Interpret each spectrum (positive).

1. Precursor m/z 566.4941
566.4928|100 "C38H64NO2+ precursor"
180.1371|88 "C11H18NO+"
154.1227|42 "C9H16NO+"
181.1406|13
499.3756|11
395.3652|6 "C29H47+"
282.2805|4
413.3781|4 "C29H49O+"
500.3782|4
264.2650|3
Annotation?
Best ion formula, uncertain: C38H64NO2+. A better scan would help confirm this. Estimated probability 0.72. Retention time: 597 s.

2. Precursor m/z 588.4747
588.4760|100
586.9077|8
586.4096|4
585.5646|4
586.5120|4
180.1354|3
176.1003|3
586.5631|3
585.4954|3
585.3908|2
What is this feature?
Best ion formula, uncertain: C38H63NNaO2+. This ion alone may not settle the call. Retention time: 597 s.

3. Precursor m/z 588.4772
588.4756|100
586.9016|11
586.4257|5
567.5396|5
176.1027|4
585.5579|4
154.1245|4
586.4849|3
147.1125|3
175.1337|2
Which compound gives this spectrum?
Best ion formula, uncertain: C38H63NNaO2+. This ion alone may not settle the call. Retention time: 598 s.

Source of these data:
Species: Homo sapiens
MS platform: maXis
Study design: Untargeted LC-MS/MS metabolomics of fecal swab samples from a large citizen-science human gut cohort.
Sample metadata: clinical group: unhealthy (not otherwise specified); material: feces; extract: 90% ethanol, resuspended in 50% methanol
Project: AmericanGut3K dataset
